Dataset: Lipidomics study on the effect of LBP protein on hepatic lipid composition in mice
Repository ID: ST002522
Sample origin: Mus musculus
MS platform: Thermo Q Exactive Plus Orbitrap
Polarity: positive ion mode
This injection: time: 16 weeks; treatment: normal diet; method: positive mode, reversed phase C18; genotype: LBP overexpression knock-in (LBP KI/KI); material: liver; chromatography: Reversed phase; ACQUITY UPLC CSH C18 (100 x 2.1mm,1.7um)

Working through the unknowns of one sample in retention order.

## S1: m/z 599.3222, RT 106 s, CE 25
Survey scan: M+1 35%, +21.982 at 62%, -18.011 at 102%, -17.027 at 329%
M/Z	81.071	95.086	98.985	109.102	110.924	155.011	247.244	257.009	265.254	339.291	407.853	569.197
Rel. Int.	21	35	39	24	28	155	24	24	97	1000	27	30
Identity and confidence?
Composition C27H52O12P+; not identified further.

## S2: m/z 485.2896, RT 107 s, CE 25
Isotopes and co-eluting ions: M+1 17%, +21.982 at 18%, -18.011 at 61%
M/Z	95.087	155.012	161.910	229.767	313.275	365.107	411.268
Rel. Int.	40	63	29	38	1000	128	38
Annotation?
Ion formula probably C22H46O9P+.

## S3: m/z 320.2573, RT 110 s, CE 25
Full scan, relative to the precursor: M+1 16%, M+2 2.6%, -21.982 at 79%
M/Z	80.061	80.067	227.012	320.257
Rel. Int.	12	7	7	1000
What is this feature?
Composition C18H35NNaO2+; not identified further. This ion alone may not settle the call.

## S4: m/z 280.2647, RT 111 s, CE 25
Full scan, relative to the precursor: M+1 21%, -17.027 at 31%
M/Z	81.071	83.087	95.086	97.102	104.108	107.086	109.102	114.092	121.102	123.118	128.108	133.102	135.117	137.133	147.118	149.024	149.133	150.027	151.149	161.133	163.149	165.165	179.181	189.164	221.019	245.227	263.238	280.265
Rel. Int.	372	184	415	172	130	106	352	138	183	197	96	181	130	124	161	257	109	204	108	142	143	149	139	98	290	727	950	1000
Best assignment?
Composition C18H34NO+; not identified further.
Peaks: 81.071 C6H9+; 83.087 C6H11+; 95.086 C7H11+; 97.102 C7H13+; 104.108 C5H14NO+; 107.086 C8H11+; 109.102 C8H13+; 114.092 C6H12NO+; 121.102 C9H13+; 123.118 C9H15+; 128.108 C7H14NO+; 133.102 C10H13+; 135.117 C10H15+; 137.133 C10H17+; 147.118 C11H15+; 149.133 C11H17+; 151.149 C11H19+; 163.149 C12H19+; 165.165 C12H21+; 179.181 C13H23+; 280.265 precursor

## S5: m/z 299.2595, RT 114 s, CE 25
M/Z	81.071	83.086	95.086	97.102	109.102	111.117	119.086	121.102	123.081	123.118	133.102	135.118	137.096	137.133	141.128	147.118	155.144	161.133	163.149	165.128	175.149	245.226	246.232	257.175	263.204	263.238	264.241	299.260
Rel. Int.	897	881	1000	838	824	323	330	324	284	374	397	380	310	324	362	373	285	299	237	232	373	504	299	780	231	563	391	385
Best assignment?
C18H35O3+; most likely C18H34O3 as [M+H]+. No structure assigned. The spectrum may be mixed.
Chance of each structure for C18H34O3 [M+H]+: FA 18:1+1O, CCCCCCCCC1OC1CCCCCCCC(=O)O: 0.22; 10-Oxooctadecanoic acid, CCCCCCCCC(=O)CCCCCCCCC(=O)O: 0.05; 12-Oxooctadecanoic acid, CCCCCCC(=O)CCCCCCCCCCC(=O)O: 0.04; not listed: 0.69
Peaks: 81.071 C6H9+; 83.086 C6H11+; 95.086 C7H11+; 97.102 C7H13+; 109.102 C8H13+; 111.117 C8H15+; 119.086 C9H11+; 121.102 C9H13+; 123.081 C8H11O+; 123.118 C9H15+; 133.102 C10H13+; 135.118 C10H15+; 137.096 C9H13O+; 137.133 C10H17+; 141.128 C9H17O+; 147.118 C11H15+; 155.144 C10H19O+; 161.133 C12H17+; 163.149 C12H19+; 299.260 precursor

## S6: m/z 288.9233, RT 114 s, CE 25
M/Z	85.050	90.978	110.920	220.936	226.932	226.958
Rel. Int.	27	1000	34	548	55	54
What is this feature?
Likely inorganic or metal-containing ion.

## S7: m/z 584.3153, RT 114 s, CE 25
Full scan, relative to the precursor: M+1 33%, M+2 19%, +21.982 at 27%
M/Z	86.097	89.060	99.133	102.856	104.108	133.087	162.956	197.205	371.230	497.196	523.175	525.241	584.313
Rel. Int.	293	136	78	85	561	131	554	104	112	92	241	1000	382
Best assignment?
Low-mass fragments fit 133.087 C6H13O3+, 104.108 C5H14NO+, 89.060 C4H9O2+, 86.097 C5H12N+. Commonly read as 104.108 (choline), 86.097 (leucine or isoleucine immonium), though other structures fit. Formula candidates: C28H52KNO7P+ (71% of fragment height). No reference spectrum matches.

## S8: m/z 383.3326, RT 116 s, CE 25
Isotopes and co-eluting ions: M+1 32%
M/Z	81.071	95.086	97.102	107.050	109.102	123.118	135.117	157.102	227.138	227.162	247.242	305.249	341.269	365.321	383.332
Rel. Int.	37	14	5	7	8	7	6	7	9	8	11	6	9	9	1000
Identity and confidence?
C27H43O+; most likely C27H42O as [M+H]+. No structure assigned.
Chance of each structure: 3,5-cholestadien-7-one, CC(C)CCCC(C)C1CCC2C3C(=O)C=C4C=CCCC4(C)C3CCC12C as [M+H]+: 0.51; CC(C)CCCC(C)C1CCC2C3=CC=C4CC(=O)CCC4(C)C3CCC21C as [M+H]+: 0.13; 7-Oxocholesterol, CC(C)CCCC(C)C1CCC2C3C(=O)C=C4CC(O)CCC4(C)C3CCC12C as [M+H-H2O]+: 0.04; CC(C)CCCC(C)C1CCC2C3C(C=O)=C4C=CCCC4(C)C3CCC12C as [M+H]+: 0.04; not listed: 0.28
Peaks: 81.071 C6H9+; 95.086 C7H11+; 97.102 C7H13+; 107.050 C7H7O+; 109.102 C8H13+; 123.118 C9H15+; 135.117 C10H15+; 157.102 C12H13+; 383.332 precursor
